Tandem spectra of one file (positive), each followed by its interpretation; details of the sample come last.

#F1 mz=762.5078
184.0740;67%, 263.2377;5% (C18H31O+), 328.2640;5% (C22H34NO+), 337.2745;28% (C21H37O3+), 338.2782;4%, 621.4894;100%, 622.4932;46%, 623.4960;9%, 760.6258;5%
Which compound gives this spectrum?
Ion formula C43H73NO8P+; adduct and structure open. Class: Glycerophospholipids. Eluted at 10.0 min.

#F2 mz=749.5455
184.0741;100%, 185.0793;9%, 204.0424;13% (C7H11NO4P+), 236.2374;8%, 280.2695;8%, 361.2782;11%, 474.4690;33% (C32H60NO+), 475.4760;11%, 492.4803;87% (C32H62NO2+), 493.4795;31% (C36H61+)
Best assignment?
A weak lead: PS O-33:2, C39H74NO9P, [M+NH4]+. Eluted at 9.3 min.

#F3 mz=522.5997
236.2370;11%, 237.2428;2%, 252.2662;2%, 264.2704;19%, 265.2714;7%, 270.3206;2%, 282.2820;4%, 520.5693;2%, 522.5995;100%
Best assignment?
Best ion formula, uncertain: C36H76N+. This scan alone may not settle the call. Eluted at 11.4 min.

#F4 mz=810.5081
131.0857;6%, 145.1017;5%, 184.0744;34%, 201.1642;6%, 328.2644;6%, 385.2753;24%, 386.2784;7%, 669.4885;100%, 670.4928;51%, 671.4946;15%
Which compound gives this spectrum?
Ion formula C47H73NO8P+; adduct and structure open. Eluted at 9.8 min.

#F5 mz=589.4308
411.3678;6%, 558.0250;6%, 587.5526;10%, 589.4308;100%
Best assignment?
Best ion formula, uncertain: C30H62NaO9+. Another ion of the same compound would help confirm this. Eluted at 8.5 min.

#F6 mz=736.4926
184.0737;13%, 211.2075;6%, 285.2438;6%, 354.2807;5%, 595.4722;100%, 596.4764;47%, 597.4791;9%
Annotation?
Ion formula C41H71NO8P+; adduct and structure open. Eluted at 10.1 min.

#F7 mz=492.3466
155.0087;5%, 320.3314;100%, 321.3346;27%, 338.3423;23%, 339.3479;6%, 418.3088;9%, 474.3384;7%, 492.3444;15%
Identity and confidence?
Best ion formula, uncertain: C25H51NO6P+. Another ion of the same compound would help confirm this. Eluted at 7.9 min.

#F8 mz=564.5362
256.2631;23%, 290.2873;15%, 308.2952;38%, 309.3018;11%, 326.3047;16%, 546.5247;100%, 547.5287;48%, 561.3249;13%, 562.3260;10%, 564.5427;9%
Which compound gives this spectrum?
Ion formula C36H70NO3+; adduct and structure open. This scan alone may not settle the call. Eluted at 11.3 min.

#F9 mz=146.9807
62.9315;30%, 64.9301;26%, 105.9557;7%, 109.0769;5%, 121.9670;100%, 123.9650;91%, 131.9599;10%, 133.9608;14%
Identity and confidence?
Likely inorganic or metal-containing ion. Eluted at 11.2 min.

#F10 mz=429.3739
149.0966;14% (C10H13O+), 163.1127;17% (C11H15O+), 165.0914;100% (C10H13O2+), 166.0950;11%, 177.0925;20% (C11H13O2+), 191.1065;17%, 201.1268;6%, 205.1228;17% (C13H17O2+), 219.1379;10%, 429.3737;16% (C29H49O2+ (precursor))
What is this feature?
Ion C29H49O2+, likely [M+H]+ of C29H48O2; structure open. Class: Prenol lipids. Eluted at 10.7 min.
Chance of each structure for C29H48O2 [M+H]+: C=C(C)CCCC(C)CCCC(C)CCCC1(C)CCc2c(C)c(O)c(C)c(C)c2O1 0.30; C=C(C)C(CCC(C)CCCC(C)C)CCC1(C)CCc2c(C)c(O)c(C)c(C)c2O1 0.03; none of these 0.67

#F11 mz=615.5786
260.2374;4% (C16H31NNa+), 612.5358;3%, 615.5826;100% (C38H76N2NaO2+ (precursor))
Best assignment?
[M+Na]+ of C38H76N2O2; a weak lead is CCCCCCCCCCCCCCCCCC(=O)NCCNC(=O)CCCCCCCCCCCCCCCCC or something close to it. Another ion of the same compound would help confirm this. Eluted at 11.9 min.

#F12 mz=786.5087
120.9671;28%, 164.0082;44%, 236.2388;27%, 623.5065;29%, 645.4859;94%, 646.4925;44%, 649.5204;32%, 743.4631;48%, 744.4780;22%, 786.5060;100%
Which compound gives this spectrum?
Ion formula C43H74NNaO8P+; adduct and structure open. Eluted at 11.7 min.

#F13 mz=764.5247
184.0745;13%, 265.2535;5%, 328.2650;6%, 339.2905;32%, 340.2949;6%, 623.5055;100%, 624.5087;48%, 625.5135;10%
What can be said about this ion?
Ion formula C43H75NO8P+; adduct and structure open. Eluted at 10.6 min.

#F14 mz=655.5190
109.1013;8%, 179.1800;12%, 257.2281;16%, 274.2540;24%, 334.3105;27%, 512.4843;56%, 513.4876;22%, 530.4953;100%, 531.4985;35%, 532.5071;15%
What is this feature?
Fragments with one fitting formula: 109.1013 C8H13+. Eluted at 10.3 min.

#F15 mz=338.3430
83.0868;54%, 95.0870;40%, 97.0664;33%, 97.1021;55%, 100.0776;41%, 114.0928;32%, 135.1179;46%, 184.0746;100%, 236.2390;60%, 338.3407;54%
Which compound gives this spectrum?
Fragments with one fitting formula: 135.1179 C10H15+, 97.1021 C7H13+, 83.0868 C6H11+. Eluted at 9.8 min.

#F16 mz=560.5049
196.2089;14%, 208.1619;5%, 208.2066;100% (C14H26N+), 224.2405;9%, 226.2185;21% (C14H28NO+), 236.2035;5%, 236.2379;74% (C16H30N+), 254.2518;10%, 546.5269;10%, 560.5016;29% (C36H66NO3+ (precursor))
What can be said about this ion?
Ion C36H66NO3+, likely [M+H]+ of C36H65NO3; structure open. This scan alone may not settle the call. Eluted at 11.4 min.
Chance of each structure for C36H65NO3 [M+H]+: CCC=CCC=CCC=CCCCCCCCC(=O)NCCOC(=O)CCCCCCCCCCCCCCC (in silico) 0.11; CCC=CCC=CCC=CCCCCCCCC(=O)OCCNC(=O)CCCCCCCCCCCCCCC (in silico) 0.06; none of these 0.83

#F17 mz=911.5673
133.1057;4%, 184.0728;8%, 305.9833;6%, 341.3075;9% (C21H41O3+), 651.5363;100%, 652.5387;52%, 653.5419;13%
Best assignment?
A weak lead: PI 40:6, C49H83O13P, [M+H]+. Eluted at 9.1 min.

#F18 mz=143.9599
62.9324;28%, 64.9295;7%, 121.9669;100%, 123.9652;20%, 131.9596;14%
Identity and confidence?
Likely inorganic or metal-containing ion. Eluted at 11.6 min.

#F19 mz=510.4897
224.2378;11% (C15H30N+), 236.2381;100% (C16H30N+), 237.2414;19%, 254.2492;17% (C16H32NO+)
Best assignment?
Probably Cer 32:1;O2, C32H63NO3, as [M+H]+. Eluted at 10.8 min.

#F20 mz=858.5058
164.0091;16% (C2H8NNaO4P+), 184.0742;100%, 185.0776;14%, 670.4974;5%, 695.5015;5%, 717.4880;22%, 718.4897;16%, 719.4949;6%, 815.4704;13% (C47H69NaO8P+ (loss of C2H5N)), 858.5070;24% (C49H74NNaO8P+ (precursor))
What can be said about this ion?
Best ion formula, uncertain: C49H74NNaO8P+. Class: Glycerophospholipids. Another ion of the same compound would help confirm this. Eluted at 10.0 min.

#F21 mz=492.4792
224.2381;11% (C15H30N+), 236.2381;100% (C16H30N+), 237.2411;16%, 254.2496;17% (C16H32NO+)
What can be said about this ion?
A weak lead: Cer 32:1;O2, C32H63NO3, [M+H-H2O]+. Eluted at 10.8 min.

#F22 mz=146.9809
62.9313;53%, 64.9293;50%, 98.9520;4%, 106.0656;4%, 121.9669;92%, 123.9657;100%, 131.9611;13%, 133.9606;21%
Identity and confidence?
Likely inorganic or metal-containing ion. Eluted at 11.8 min.

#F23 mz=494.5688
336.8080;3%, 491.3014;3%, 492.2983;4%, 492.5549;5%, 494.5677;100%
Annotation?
Best ion formula, uncertain: C34H72N+. This scan alone may not settle the call. Eluted at 11.2 min.

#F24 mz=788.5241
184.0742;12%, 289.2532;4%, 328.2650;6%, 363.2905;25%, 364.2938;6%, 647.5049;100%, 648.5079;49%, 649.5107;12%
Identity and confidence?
Ion formula C45H75NO8P+; adduct and structure open. Eluted at 10.1 min.

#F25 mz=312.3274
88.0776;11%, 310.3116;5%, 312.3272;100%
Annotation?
Ion formula C20H42NO+; adduct and structure open. This scan alone may not settle the call. Eluted at 9.4 min.

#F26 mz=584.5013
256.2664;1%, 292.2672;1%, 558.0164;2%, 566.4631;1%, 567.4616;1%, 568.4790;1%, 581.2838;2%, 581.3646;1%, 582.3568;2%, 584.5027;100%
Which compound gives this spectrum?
Ion formula C36H67NNaO3+; adduct and structure open. Another ion of the same compound would help confirm this. Eluted at 11.1 min.

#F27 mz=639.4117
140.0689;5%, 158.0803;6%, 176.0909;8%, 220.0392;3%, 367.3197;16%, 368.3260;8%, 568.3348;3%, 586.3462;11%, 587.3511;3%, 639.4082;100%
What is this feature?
Best ion formula, uncertain: C33H60NaO10+. Another ion of the same compound would help confirm this. Eluted at 7.6 min.

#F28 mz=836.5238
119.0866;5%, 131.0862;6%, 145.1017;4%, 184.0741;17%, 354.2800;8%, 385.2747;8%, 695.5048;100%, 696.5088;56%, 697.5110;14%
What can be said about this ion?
Ion formula C49H75NO8P+; adduct and structure open. Eluted at 10.0 min.

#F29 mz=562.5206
95.0866;28% (C7H11+), 109.1028;15% (C8H13+), 145.1020;30% (C11H13+), 148.1130;18% (C10H14N+), 193.1963;18% (C14H25+), 256.2646;53% (C16H34NO+), 271.2431;54% (C20H31+), 288.2698;100% (C20H34N+), 289.2668;28%, 306.2801;24% (C20H36NO+)
Identity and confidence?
Ion C36H68NO3+, likely [M+H]+ of C36H67NO3; structure open. Eluted at 11.1 min.

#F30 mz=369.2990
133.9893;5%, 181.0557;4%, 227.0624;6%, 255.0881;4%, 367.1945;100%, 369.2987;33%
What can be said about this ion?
Ion formula C20H42NaO4+; adduct and structure open. Another ion of the same compound would help confirm this. Much of the strong signal is not assigned to this ion. Eluted at 8.5 min.

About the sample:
Source given for the study: food metagenome
Instrument: maXis
Study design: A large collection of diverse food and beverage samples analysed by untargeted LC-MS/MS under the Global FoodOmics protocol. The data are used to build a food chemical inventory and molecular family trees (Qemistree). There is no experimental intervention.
Run details: material: squid 19; method: dilution 5x
Title: GFOP - subsets - Qemistree
